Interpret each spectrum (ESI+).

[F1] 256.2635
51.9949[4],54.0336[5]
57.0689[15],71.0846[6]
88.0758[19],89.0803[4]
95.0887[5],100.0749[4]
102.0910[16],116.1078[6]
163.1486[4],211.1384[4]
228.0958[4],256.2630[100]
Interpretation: [M+H]+ of C16H33NO; probably Palmitamide, CCCCCCCCCCCCCCCC(N)=O or a near isomer. Elutes at 25.6 min.

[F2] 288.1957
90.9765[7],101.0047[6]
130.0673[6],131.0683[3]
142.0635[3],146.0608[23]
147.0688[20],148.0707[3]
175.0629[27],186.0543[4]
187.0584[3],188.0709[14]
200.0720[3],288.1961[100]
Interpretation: Tentative composition C18H26NO2+. This spectrum alone may not be enough to confirm it. Elutes at 25.7 min.
Peaks: 146.0608 = C9H8NO+ (C9H18O lost); 147.0688 = C9H9NO+•; 175.0629 = C10H9NO2+•; 188.0709 = C11H10NO2+ (C7H16 lost); 288.1961 = precursor

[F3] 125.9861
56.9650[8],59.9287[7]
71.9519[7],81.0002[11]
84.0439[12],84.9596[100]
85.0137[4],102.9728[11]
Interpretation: Reads as calcium adduct ion (CaC3H4NO2+). Elutes at 26.1 min.

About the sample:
Source: Pseudomonas aeruginosa
Mass spectrometer: timsTOF Pro
Study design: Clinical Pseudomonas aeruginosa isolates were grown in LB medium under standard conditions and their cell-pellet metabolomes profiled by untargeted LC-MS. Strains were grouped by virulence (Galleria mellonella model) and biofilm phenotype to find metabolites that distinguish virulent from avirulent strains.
Time: grown to OD600 about 2
Medium: LB medium
Extract: methanol
Method: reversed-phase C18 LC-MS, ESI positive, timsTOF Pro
Material: bacterial cell pellet
Strain: isolate MHH17704
Dataset: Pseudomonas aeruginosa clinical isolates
Tags: Pseudomonas aeruginosa
